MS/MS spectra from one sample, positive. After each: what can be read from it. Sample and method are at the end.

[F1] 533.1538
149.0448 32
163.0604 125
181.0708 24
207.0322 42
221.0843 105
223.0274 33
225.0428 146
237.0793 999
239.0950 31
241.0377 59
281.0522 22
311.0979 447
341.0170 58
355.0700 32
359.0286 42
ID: Candidate ion formulas, none certain: C20H29N4O11S+ (score 0.30, explains 100%). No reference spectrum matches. Retention 14.2 min.

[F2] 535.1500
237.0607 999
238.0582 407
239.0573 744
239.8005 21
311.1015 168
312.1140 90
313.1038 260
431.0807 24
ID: Candidate ion formulas, none certain: C28H24FN2O8+ (score 0.10, explains 92%). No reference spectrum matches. Retention 14.3 min.

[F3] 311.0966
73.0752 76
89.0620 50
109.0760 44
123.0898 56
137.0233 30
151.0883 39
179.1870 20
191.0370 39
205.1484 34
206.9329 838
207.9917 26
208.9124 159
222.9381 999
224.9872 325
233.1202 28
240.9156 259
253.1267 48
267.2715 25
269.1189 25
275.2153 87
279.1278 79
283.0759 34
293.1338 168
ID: Likely siloxane background ion. This scan alone may not settle the call. (p = 0.93). Retention 14.3 min.

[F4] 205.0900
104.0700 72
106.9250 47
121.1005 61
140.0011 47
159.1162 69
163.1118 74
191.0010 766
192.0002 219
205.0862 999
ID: By mass alone: 159.1162 C12H15+. No formula scored well. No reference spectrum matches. Retention 14.3 min.

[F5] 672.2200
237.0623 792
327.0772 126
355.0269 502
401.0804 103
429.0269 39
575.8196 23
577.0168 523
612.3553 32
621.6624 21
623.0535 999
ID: Likely siloxane background ion. This scan alone may not settle the call. (p = 0.93). Retention 14.3 min.

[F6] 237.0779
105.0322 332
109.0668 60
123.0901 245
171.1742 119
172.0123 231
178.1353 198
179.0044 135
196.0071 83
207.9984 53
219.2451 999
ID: Tentative composition C12H14ClN2O+. This scan alone may not settle the call. Much of the strong signal is not assigned to this ion. Retention 14.4 min.

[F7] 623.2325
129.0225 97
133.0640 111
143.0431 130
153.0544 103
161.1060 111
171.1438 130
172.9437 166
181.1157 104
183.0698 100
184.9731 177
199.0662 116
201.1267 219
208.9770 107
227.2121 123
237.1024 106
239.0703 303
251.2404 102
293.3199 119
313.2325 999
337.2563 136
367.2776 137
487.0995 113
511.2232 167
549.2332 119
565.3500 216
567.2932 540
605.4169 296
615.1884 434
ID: Losses from the precursor: C2H2O3 to 549.2332. By mass alone: 153.0544 C8H9O3+. No formula scored well. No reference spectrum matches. Retention 14.4 min.

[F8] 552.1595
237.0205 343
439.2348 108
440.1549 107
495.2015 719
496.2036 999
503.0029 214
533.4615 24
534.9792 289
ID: Likely siloxane background ion. This scan alone may not settle the call. (p = 0.93). Retention 15.0 min.

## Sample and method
Source: Homo sapiens
Instrument: LTQ Velos ETD
Study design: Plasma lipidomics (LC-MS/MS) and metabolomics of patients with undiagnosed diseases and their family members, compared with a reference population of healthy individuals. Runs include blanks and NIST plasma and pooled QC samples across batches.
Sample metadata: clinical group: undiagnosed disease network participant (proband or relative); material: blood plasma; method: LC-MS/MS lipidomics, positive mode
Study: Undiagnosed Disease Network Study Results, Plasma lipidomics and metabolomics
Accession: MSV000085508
